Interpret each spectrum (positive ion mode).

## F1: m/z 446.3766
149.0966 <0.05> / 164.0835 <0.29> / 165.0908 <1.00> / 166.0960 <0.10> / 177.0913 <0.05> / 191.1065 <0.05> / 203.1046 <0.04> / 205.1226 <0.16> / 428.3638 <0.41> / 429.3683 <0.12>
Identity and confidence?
Ranked ion formulas (unconfirmed): C27H48N3O2+ (71% of fragment height). The first would be C27H47N3O2 as [M+H]+. If C27H48N3O2+: peaks explained: 428.3638 C27H46N3O+, 205.1226 C13H17O2+, 191.1065 C12H15O2+, 177.0913 C11H13O2+, 165.0908 C10H13O2+, 149.0966 C10H13O+. Losses from the precursor: H2O to 428.3638. Retention time: 792 s.

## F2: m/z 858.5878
262.2533 <0.11> <C18H32N+> / 283.0178 <1.00> / 339.2892 <0.47> <C21H39O3+> / 340.2944 <0.18> / 360.2291 <0.22> <C18H35NO4P+> / 422.3304 <0.13> / 468.3604 <0.11> <C27H51NO3P+> / 575.5030 <0.11> <C37H67O4+> / 680.5076 <0.11> / 698.5048 <0.17> <C43H71O5P+•>
Which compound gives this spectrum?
Tentative composition C46H85NO11P+. This scan alone may not settle the call. Retention time: 793 s.

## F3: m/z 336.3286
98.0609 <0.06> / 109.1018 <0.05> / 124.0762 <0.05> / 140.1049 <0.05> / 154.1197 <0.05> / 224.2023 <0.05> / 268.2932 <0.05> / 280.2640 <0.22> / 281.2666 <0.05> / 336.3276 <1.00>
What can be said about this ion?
The ion is C22H42NO+. This scan alone may not settle the call. Retention time: 794 s.

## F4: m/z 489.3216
105.0699 <0.07> <C8H9+> / 107.0800 <0.07> / 109.1030 <0.08> / 121.0995 <0.11> / 123.1203 <0.09> / 133.1046 <0.07> / 429.2972 <0.49> <C25H42NaO4+ (C2H4O2 lost)> / 430.3003 <0.19> / 487.3613 <0.08> / 489.3194 <1.00> <C27H46NaO6+ precursor>
Annotation?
Tentative composition C27H46NaO6+. This scan alone may not settle the call. Retention time: 796 s.

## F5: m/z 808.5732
184.0725 <1.00> <C5H15NO4P+> / 238.2537 <0.24> <C16H32N+> / 256.2571 <0.10> / 313.2732 <0.76> <C19H37O3+> / 314.2760 <0.18> / 337.2330 <0.14> / 380.3146 <0.10> / 398.3185 <0.11> / 648.4932 <0.22> / 808.5709 <0.13> <C42H83NO11P+ precursor>
Best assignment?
Tentative composition C42H83NO11P+. Retention time: 796 s.

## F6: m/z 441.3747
121.1022 <0.06> <C9H13+> / 135.1178 <0.05> <C10H15+> / 149.0969 <0.09> <C10H13O+> / 149.1355 <0.05> / 177.1642 <0.07> <C13H21+> / 189.1646 <0.05> <C14H21+> / 233.1920 <0.08> / 235.1699 <0.08> <C15H23O2+> / 287.2371 <0.12> <C20H31O+ (C10H18O lost)> / 441.3715 <1.00> <C30H49O2+ precursor>
Best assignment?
The ion is C30H49O2+. This scan alone may not settle the call. Retention time: 798 s.

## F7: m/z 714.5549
245.2262 <0.06> <C18H29+> / 250.2524 <0.10> <C17H32N+> / 262.2522 <1.00> <C18H32N+> / 263.2555 <0.18> / 272.2552 <0.04> / 280.2632 <0.12> <C18H34NO+> / 516.4773 <0.11> <C34H62NO2+ (C6H14O7 lost)> / 517.4800 <0.05> / 518.4911 <0.04> / 534.4909 <0.07>
Best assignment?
C40H76NO9+; most likely C40H75NO9 as [M+H]+. No structure assigned. Retention time: 803 s.

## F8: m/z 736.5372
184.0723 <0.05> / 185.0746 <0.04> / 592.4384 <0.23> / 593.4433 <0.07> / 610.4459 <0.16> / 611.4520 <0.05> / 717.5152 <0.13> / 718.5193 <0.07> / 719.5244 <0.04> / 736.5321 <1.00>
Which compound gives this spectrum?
The ion is C40H75NNaO9+. Another ion of the same compound would help confirm this. Retention time: 803 s.

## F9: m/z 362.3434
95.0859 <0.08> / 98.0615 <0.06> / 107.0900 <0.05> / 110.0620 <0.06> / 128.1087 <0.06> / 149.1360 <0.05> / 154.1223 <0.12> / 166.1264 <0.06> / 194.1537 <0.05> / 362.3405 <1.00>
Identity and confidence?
C24H44NO+; most likely C24H43NO as [M+H]+. No structure assigned. Retention time: 807 s.

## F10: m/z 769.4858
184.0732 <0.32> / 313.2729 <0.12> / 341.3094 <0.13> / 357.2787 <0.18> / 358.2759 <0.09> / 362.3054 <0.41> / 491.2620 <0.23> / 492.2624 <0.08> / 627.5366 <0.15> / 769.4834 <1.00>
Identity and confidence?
No confident match or formula. Retention time: 807 s.

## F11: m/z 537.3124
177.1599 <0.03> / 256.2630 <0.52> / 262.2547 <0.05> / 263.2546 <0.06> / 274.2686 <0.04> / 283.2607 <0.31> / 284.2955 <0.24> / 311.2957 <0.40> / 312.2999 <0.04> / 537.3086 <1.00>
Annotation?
Tentative composition C31H47NaO4P+. Another ion of the same compound would help confirm this. Retention time: 809 s.

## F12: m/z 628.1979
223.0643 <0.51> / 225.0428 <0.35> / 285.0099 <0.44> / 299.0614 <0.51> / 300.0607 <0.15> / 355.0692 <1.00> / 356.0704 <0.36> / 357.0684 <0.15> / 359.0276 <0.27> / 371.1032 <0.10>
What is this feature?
Reads as siloxane background ion. Retention time: 813 s.

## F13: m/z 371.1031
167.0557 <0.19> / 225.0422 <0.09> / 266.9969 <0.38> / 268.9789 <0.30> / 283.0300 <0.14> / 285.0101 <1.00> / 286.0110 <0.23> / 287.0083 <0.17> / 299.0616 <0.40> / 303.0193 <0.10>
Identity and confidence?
Reads as siloxane background ion. Retention time: 814 s.

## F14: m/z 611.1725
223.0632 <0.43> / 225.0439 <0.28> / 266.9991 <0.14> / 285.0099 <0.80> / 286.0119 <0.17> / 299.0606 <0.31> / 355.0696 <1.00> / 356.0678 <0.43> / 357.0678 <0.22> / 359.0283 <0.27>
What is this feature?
Reads as siloxane background ion. Retention time: 815 s.

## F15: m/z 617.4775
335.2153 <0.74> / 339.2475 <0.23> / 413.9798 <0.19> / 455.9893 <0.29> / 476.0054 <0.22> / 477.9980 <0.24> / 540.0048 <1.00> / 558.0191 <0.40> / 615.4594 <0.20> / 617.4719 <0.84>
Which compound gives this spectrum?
Tentative composition C36H66NaO6+. This scan alone may not settle the call. Some main peaks are unassigned, so the spectrum may be mixed. Retention time: 818 s.

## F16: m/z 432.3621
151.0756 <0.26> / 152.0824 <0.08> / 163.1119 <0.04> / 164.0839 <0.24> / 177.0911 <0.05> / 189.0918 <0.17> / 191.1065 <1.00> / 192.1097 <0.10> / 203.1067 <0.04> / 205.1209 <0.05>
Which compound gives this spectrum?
Ranked ion formulas (unconfirmed): C24H51NO3P+ (67% of fragment height). Fragments with one fitting formula: 151.0756 C9H11O2+. Retention time: 825 s.

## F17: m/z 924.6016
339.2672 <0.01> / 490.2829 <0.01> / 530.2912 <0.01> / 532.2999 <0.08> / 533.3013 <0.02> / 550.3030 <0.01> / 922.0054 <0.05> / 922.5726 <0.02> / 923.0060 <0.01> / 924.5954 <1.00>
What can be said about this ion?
Tentative composition C50H87NO12P+. This scan alone may not settle the call. Retention time: 826 s.

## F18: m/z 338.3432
95.0858 <0.74> <C7H11+> / 97.1021 <0.69> <C7H13+> / 100.0760 <0.56> <C5H10NO+> / 107.0859 <0.81> <C8H11+> / 109.1019 <0.62> <C8H13+> / 111.0812 <0.74> <C7H11O+> / 114.0913 <0.72> <C6H12NO+> / 121.1009 <0.98> <C9H13+> / 135.1169 <1.00> <C10H15+> / 338.3399 <0.54> <C22H44NO+ precursor>
Best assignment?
C22H44NO+; most likely C22H43NO as [M+H]+. No structure assigned. Retention time: 836 s.

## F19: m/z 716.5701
252.2675 <0.13> / 262.2535 <0.09> <C18H32N+> / 264.2678 <1.00> <C18H34N+> / 265.2748 <0.26> / 282.2792 <0.18> <C18H36NO+> / 435.2671 <0.10> / 518.4848 <0.08> / 536.4859 <0.08> / 713.5050 <0.09> / 714.5515 <0.09>
Which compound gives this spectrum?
C40H78NO9+; most likely C40H77NO9 as [M+H]+. No structure assigned. Retention time: 841 s.

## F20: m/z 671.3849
184.0741 <0.04> <C6H15ClNO3+> / 286.0280 <0.17> / 308.2950 <1.00> <C20H38NO+> / 309.2990 <0.24> / 318.0525 <0.19> <C16H13ClNO4+> / 346.0865 <0.10> / 355.2677 <0.04> / 364.0906 <0.08> / 390.1061 <0.05> / 671.3832 <0.15> <C38H56ClN2O6+ precursor>
Identity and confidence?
Tentative composition C38H56ClN2O6+. Retention time: 842 s.
Possible structures for C38H55ClN2O6 [M+H]+ (probability): 0.21 CCCCCCCCC=CCCCCCCCC(=O)NCCOCc1nc(C)c(C(=O)OC)c(-c2ccccc2Cl)c1C(=O)OCC (in silico) | 0.79 something else

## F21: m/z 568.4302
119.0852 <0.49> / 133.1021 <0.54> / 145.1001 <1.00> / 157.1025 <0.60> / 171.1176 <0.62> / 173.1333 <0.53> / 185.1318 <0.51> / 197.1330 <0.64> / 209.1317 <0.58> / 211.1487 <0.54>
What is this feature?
Fragments with one fitting formula: 119.0852 C9H11+. Retention time: 862 s.

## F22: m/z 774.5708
86.0631 <0.10> / 184.0747 <0.19> / 301.2492 <0.09> / 313.2733 <1.00> <C19H37O3+> / 314.2816 <0.15> / 364.3194 <0.49> / 365.3272 <0.23> / 393.2427 <0.10> <C26H33O3+> / 454.2925 <0.12> <C21H45NO7P+> / 496.3016 <0.09>
Annotation?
A weak lead: PS O-36:2, C42H80NO9P, [M+H]+. Retention time: 867 s.

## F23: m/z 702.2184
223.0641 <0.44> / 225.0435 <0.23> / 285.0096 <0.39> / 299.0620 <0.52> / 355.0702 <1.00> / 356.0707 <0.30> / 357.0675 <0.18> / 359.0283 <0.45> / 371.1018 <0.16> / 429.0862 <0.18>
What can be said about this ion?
Reads as siloxane background ion. Retention time: 883 s.

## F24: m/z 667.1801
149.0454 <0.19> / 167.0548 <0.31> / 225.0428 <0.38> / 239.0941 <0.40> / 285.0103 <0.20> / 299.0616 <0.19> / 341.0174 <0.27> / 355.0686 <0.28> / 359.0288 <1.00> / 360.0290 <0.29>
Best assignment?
Reads as siloxane background ion. Retention time: 883 s.

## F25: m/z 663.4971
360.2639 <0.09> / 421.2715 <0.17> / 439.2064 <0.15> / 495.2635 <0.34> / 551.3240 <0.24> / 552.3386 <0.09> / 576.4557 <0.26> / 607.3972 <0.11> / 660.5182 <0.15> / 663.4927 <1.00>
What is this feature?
Tentative composition C36H68N2NaO7+. This scan alone may not settle the call. Retention time: 892 s.

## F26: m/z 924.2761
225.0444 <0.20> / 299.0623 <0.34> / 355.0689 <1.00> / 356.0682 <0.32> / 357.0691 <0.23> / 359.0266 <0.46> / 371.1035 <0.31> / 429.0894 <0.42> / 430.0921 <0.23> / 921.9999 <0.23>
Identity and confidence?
Reads as siloxane background ion. Retention time: 892 s.

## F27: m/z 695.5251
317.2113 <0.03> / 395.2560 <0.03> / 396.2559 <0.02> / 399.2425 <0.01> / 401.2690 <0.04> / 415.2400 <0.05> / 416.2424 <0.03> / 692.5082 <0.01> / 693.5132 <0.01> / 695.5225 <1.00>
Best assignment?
The ion is C42H72NaO6+. Another ion of the same compound would help confirm this. Retention time: 893 s.

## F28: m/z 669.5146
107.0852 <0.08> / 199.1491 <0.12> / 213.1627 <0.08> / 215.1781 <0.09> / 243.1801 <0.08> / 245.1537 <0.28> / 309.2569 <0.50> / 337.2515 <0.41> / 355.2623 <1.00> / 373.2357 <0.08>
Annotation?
Fragments with one fitting formula: 107.0852 C8H11+. Retention time: 894 s.

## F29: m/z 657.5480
121.1015 <0.07> <C9H13+> / 135.1149 <0.09> / 147.1167 <0.11> <C11H15+> / 161.1300 <0.07> / 201.1657 <0.09> / 215.1819 <0.09> / 261.1846 <0.08> <C17H25O2+> / 265.2529 <0.09> <C18H33O+> / 357.2782 <1.00> <C24H37O2+> / 358.2822 <0.13>
Identity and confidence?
C42H73O5+; most likely C42H72O5 as [M+H]+. No structure assigned. This scan alone may not settle the call. Retention time: 895 s.
Possible structures for C42H72O5 [M+H]+ (probability): 0.13 CCCCCCCCC=CCCCCCCCC(=O)OC1CCC2(C)C(CCC3C2CC(O)C2(C)C(C(C)CCC(=O)O)CCC32)C1 | 0.09 CCCCCCCCC=CCCCCCCCC(=O)OC1CCC2(C)C(C1)CC(O)C1C2CCC2(C)C(C(C)CCC(=O)O)CCC12 (in silico) | 0.04 CCCCCCCCC=CCCCCCCCC(=O)OC1CC2CC(O)CCC2(C)C2CCC3(C)C(C(C)CCC(=O)O)CCC3C12 | 0.74 something else

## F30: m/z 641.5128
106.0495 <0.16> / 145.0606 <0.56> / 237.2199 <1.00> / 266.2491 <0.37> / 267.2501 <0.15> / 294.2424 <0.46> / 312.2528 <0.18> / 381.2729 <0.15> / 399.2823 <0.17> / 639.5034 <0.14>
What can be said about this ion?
The ion is C36H69N2O7+. Retention time: 896 s.

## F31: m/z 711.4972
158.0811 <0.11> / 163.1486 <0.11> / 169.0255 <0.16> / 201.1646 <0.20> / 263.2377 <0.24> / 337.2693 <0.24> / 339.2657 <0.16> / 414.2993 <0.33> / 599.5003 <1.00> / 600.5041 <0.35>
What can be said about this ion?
Tentative composition C40H72O8P+. Another ion of the same compound would help confirm this. Retention time: 896 s.

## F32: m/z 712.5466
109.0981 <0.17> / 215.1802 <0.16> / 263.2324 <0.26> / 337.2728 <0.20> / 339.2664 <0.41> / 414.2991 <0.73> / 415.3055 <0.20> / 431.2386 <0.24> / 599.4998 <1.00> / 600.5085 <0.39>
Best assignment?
No annotation. Retention time: 898 s.

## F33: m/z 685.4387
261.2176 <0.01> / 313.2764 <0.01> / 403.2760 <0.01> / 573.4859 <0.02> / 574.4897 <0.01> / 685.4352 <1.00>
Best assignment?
The ion is C42H63NaO4P+. Another ion of the same compound would help confirm this. Retention time: 912 s.

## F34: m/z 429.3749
149.0960 <0.10> <C10H13O+> / 163.1119 <0.15> <C11H15O+> / 165.0913 <1.00> <C10H13O2+> / 166.0919 <0.08> / 175.1124 <0.08> <C12H15O+> / 177.0928 <0.19> / 191.1062 <0.26> <C12H15O2+> / 205.1208 <0.17> / 219.1373 <0.11> <C14H19O2+> / 427.3068 <0.07>
What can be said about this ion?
C29H49O2+; most likely C29H48O2 as [M+H]+. No structure assigned. Retention time: 917 s.
Possible structures for C29H48O2 [M+H]+ (probability): 0.30 C=C(C)CCCC(C)CCCC(C)CCCC1(C)CCc2c(C)c(O)c(C)c(C)c2O1 | 0.03 C=C(C)C(CCC(C)CCCC(C)C)CCC1(C)CCc2c(C)c(O)c(C)c(C)c2O1 | 0.67 something else

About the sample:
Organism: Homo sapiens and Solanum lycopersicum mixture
Mass spectrometer: maXis
Preparation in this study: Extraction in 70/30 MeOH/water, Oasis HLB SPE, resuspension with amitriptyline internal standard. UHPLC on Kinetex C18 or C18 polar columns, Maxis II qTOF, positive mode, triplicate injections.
This injection: material: mixture of human serum (NIST SRM 1950), human fecal extracts and tomato seedling extract; extract: 70/30 methanol/water, SPE Oasis HLB; serum percent: 0
Dataset: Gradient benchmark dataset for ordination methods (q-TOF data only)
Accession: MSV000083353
